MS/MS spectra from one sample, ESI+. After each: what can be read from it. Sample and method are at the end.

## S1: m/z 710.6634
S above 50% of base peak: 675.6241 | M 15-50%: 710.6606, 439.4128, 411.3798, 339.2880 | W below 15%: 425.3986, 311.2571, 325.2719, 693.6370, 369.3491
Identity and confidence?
Tentative composition C44H88NO5+. This scan alone may not settle the call. Observed at 573 s.

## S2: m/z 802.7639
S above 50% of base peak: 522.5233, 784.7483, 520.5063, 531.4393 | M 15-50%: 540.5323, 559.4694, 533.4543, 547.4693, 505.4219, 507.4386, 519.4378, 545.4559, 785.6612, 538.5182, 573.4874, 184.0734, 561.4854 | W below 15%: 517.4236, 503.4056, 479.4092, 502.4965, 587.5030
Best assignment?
Ion C52H100NO4+, likely [M+H]+ of C52H99NO4; structure open. Observed at 576 s.
Annotated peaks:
- 561.4854 = C36H65O4+
- 547.4693 = C35H63O4+
- 540.5323 = C34H70NO3+
- 538.5182 = C34H68NO3+
- 533.4543 = C34H61O4+
- 522.5233 = C34H68NO2+
- 520.5063 = C34H66NO2+
- 507.4386 = C32H59O4+
- 502.4965 = C34H64NO+
- 479.4092 = C30H55O4+
- 184.0734 = C9H12O4+•
Candidates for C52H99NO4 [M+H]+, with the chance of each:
- CCCCCCCCC=CCCCCCCCC(=O)OCC(NC(=O)CCCCCCCCCCCCCCC)C(O)C=CCCCCCCCCCCCCC: 37%
- CCCCCCCCC=CCCCCCCCC(=O)NC(COC(=O)CCCCCCCCCCCCCCC)C(O)C=CCCCCCCCCCCCCC: 6%
- not listed: 57%

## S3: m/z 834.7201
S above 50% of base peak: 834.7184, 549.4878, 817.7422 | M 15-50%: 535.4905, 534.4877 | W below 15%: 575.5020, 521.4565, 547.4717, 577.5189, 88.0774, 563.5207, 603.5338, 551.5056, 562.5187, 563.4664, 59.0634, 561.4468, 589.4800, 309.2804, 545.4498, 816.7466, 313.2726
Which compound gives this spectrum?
Tentative composition C51H96NO7+. This spectrum alone may not be enough to confirm it. Observed at 576 s.
Annotated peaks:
- 834.7184 = C51H96NO7+ precursor
- 603.5338 = C39H71O4+
- 577.5189 = C37H69O4+
- 575.5020 = C37H67O4+
- 551.5056 = C35H67O4+
- 549.4878 = C35H65O4+
- 547.4717 = C35H63O4+
- 534.4877 = C34H64NO3+
- 521.4565 = C33H61O4+

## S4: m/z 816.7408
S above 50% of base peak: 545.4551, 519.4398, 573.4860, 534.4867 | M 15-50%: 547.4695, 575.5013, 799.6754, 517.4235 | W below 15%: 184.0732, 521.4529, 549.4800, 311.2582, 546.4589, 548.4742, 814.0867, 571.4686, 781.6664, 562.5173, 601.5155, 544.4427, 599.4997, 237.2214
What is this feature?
Tentative composition C52H98NO5+. Observed at 580 s.
Annotated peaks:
- 575.5013 = C37H67O4+
- 573.4860 = C37H65O4+
- 547.4695 = C35H63O4+
- 545.4551 = C35H61O4+
- 534.4867 = C34H64NO3+
- 519.4398 = C33H59O4+
- 517.4235 = C33H57O4+
- 311.2582 = C19H35O3+
- 184.0732 = C9H12O4+•

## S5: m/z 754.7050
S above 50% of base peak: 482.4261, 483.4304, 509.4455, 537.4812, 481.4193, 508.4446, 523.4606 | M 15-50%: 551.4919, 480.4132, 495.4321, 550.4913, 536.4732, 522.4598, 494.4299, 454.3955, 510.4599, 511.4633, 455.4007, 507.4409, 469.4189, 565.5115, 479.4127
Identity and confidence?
Ion formula C48H93NNaO3+; adduct and structure open. This ion alone may not settle the call. Observed at 581 s.

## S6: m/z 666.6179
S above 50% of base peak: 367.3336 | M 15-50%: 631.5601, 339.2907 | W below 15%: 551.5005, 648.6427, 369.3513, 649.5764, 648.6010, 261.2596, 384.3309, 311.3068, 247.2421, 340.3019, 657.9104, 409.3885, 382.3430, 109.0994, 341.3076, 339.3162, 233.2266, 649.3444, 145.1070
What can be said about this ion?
Tentative composition C45H80NO2+. Observed at 586 s.

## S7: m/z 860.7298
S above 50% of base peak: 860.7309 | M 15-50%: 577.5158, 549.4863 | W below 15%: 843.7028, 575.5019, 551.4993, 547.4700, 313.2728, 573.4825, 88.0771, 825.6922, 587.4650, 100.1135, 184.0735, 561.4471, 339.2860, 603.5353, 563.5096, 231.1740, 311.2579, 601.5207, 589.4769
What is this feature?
Ion formula C53H98NO7+; adduct and structure open. Likely class: Glycerolipids. Observed at 587 s.
Annotated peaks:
- 860.7309 = C53H98NO7+ precursor
- 843.7028 = C53H95O7+ (NH3 lost)
- 825.6922 = C53H93O6+ (H2O + NH3 lost)
- 603.5353 = C39H71O4+
- 587.4650 = C37H63O5+
- 575.5019 = C37H67O4+
- 549.4863 = C35H65O4+
- 547.4700 = C35H63O4+
- 313.2728 = C19H37O3+

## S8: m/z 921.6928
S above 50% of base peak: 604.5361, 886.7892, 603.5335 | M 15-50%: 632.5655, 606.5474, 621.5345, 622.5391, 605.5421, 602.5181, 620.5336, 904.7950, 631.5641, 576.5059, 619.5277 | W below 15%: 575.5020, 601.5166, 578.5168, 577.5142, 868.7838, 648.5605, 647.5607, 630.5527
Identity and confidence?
Ion formula C59H94NaO6+; adduct and structure open. This ion alone may not settle the call. Observed at 587 s.

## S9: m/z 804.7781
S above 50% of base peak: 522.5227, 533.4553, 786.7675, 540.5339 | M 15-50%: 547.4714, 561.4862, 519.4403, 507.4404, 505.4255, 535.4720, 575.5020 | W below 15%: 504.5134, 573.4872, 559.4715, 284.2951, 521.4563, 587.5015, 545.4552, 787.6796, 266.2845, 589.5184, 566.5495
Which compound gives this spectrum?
Tentative composition C52H102NO4+. Observed at 589 s.
Annotated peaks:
- 786.7675 = C52H100NO3+ (H2O lost)
- 566.5495 = C36H72NO3+
- 540.5339 = C34H70NO3+
- 535.4720 = C34H63O4+
- 522.5227 = C34H68NO2+
- 521.4563 = C33H61O4+
- 507.4404 = C32H59O4+
- 504.5134 = C34H66NO+
- 284.2951 = C18H38NO+
- 266.2845 = C18H36N+
Candidates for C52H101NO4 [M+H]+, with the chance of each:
- CCCCCCCCC=CCCCCCCCC(=O)OCC(NC(=O)CCCCCCCCCCCCCCC)C(O)CCCCCCCCCCCCCCC (in silico): 14%
- not listed: 86%

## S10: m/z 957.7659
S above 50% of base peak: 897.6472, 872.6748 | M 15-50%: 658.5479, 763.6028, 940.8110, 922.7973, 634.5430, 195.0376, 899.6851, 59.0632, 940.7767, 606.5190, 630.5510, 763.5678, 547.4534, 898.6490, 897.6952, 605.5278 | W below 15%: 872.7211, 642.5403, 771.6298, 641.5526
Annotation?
Ion formula C61H101N2O6+; adduct and structure open. This ion alone may not settle the call. Observed at 590 s.
Annotated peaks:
- 899.6851 = C57H91N2O6+ (C4H10 lost)
- 897.6952 = C59H93O6+ (C2H8N2 lost)
- 872.6748 = C56H90NO6+ (C5H11N lost)
- 763.6028 = C48H79N2O5+
- 763.5678 = C47H75N2O6+
- 658.5479 = C44H70N2O2+•
- 642.5403 = C45H70O2+•
- 641.5526 = C42H73O4+
- 634.5430 = C39H72NO5+
- 547.4534 = C38H59O2+

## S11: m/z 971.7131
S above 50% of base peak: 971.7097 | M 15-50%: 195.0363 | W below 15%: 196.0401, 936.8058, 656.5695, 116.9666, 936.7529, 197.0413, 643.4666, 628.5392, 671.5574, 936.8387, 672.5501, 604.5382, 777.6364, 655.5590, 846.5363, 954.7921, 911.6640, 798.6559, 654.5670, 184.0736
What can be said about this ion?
Ion formula C63H96NaO6+; adduct and structure open. This ion alone may not settle the call. Observed at 590 s.

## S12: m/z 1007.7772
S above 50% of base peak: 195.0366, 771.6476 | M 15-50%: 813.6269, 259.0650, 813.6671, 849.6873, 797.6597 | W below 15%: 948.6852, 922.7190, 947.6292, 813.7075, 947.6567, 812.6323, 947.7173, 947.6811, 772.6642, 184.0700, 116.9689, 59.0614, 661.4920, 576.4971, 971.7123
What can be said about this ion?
Tentative composition C65H103N2O6+. This ion alone may not settle the call. Observed at 590 s.
Annotated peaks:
- 947.7173 = C63H95O6+ (C2H8N2 lost)
- 813.6269 = C53H83NO5+•
- 661.4920 = C42H65N2O4+
- 576.4971 = C36H66NO4+
- 59.0614 = C2H7N2+

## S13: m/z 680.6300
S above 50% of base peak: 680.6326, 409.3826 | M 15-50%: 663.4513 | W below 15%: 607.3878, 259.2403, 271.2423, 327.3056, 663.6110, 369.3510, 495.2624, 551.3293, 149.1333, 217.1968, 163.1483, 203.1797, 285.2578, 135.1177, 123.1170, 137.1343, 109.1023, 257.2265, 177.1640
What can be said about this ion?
Ion C46H82NO2+, likely [M+NH4]+ of C46H78O2; structure open. Observed at 596 s.
Annotated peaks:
- 680.6326 = C46H82NO2+ precursor
- 663.6110 = C46H79O2+ (NH3 lost)
- 409.3826 = C30H49+
- 369.3510 = C27H45+
- 327.3056 = C24H39+
- 285.2578 = C21H33+
- 271.2423 = C20H31+
- 257.2265 = C19H29+
- 217.1968 = C16H25+
- 203.1797 = C15H23+
- 177.1640 = C13H21+
- 163.1483 = C12H19+
- 149.1333 = C11H17+
- 135.1177 = C10H15+
- 123.1170 = C9H15+
- 109.1023 = C8H13+
Candidates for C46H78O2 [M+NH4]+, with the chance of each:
- lanosteryl palmitoleate, CCCCCCC=CCCCCCCCC(=O)OC1CCC2(C)C3=C(CCC2C1(C)C)C1(C)CCC(C(C)CCC=C(C)C)C1(C)CC3: 12%
- C=C(C)C1CCC2(C)CCC3(C)C(CCC4C5(C)CCC(OC(=O)CCCCCCCC=CCCCCCC)C(C)(C)C5CCC43C)C12 (in silico): 8%
- not listed: 80%

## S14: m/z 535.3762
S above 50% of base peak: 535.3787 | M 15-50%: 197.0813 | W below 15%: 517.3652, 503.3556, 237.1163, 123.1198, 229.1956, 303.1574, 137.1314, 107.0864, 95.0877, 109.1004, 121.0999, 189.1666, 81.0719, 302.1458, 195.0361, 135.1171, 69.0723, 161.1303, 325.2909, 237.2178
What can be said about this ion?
Mass differences fit H2O to 517.3652. Fragments with one fitting formula: 135.1171 C10H15+, 107.0864 C8H11+. Observed at 601 s.

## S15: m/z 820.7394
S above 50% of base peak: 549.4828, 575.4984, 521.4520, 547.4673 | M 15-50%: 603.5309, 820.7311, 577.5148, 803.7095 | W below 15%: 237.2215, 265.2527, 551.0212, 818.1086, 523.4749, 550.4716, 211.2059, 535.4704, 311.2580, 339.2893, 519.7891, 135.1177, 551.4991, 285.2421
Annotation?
Ion formula C51H98NO6+; adduct and structure open. This scan alone may not settle the call. Observed at 607 s.

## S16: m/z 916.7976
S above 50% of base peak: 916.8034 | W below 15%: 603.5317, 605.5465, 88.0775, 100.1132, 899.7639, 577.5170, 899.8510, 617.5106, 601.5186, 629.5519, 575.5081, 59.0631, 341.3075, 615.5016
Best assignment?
Ion formula C57H106NO7+; adduct and structure open. Observed at 615 s.

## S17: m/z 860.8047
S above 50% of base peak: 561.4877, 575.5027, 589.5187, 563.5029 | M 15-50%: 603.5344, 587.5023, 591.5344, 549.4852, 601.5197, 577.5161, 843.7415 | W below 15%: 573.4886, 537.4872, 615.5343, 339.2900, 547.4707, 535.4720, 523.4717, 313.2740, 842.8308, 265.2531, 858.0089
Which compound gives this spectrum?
Tentative composition C55H106NO5+. Observed at 622 s.
Annotated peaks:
- 603.5344 = C39H71O4+
- 591.5344 = C38H71O4+
- 589.5187 = C38H69O4+
- 577.5161 = C37H69O4+
- 575.5027 = C37H67O4+
- 563.5029 = C36H67O4+
- 561.4877 = C36H65O4+
- 549.4852 = C35H65O4+
- 547.4707 = C35H63O4+
- 537.4872 = C34H65O4+
- 535.4720 = C34H63O4+
- 523.4717 = C33H63O4+
- 339.2900 = C21H39O3+

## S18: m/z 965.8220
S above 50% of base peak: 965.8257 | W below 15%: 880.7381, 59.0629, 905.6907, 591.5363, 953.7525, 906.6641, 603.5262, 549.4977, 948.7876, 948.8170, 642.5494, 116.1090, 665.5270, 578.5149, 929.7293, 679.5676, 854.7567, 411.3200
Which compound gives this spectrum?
Tentative composition C61H109N2O6+. This ion alone may not settle the call. Observed at 623 s.
Annotated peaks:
- 965.8257 = C61H109N2O6+ precursor
- 880.7381 = C56H98NO6+ (C5H11N lost)
- 854.7567 = C55H100NO5+
- 679.5676 = C45H75O4+
- 665.5270 = C42H69N2O4+
- 642.5494 = C41H72NO4+
- 603.5262 = C41H67N2O+
- 591.5363 = C38H71O4+
- 578.5149 = C36H68NO4+
- 549.4977 = C34H65N2O3+
- 411.3200 = C23H43N2O4+

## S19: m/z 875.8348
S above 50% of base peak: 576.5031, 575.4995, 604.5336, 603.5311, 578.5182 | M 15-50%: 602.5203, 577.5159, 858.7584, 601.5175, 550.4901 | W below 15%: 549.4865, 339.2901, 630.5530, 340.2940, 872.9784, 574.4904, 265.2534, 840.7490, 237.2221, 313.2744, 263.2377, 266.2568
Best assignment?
Tentative composition C57H109O5+. The selected precursor is its M+2 isotope peak. Observed at 627 s.

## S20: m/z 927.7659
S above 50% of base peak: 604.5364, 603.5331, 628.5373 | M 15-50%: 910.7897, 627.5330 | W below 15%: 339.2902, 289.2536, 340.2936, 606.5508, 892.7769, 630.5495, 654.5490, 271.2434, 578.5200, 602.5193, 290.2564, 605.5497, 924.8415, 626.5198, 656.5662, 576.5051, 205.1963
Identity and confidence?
Tentative composition C56H104NaO8+. This ion alone may not settle the call. Observed at 635 s.
Annotated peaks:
- 339.2902 = C21H39O3+
- 289.2536 = C20H33O+
- 271.2434 = C20H31+

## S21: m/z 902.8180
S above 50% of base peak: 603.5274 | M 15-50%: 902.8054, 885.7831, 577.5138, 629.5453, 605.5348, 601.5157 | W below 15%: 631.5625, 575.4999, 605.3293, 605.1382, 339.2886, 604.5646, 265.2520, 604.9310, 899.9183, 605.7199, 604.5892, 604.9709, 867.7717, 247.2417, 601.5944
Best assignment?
Ion formula C57H108NO6+; adduct and structure open. This scan alone may not settle the call. Observed at 640 s.

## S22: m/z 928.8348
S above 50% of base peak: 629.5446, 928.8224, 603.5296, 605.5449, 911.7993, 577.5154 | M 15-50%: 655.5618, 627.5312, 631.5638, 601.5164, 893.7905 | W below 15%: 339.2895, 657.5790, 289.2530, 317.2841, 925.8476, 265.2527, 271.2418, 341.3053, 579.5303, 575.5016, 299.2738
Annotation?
Ion formula C59H110NO6+; adduct and structure open. This scan alone may not settle the call. Observed at 645 s.

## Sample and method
Species: Homo sapiens
Method: positive mode QTOF
Strain: Huh-7
Material: cultured liver cells
Data set: Metabolomics Workbench ST000665 - GNPS - Nonalcoholic fatty liver disease (NAFLD) Studies
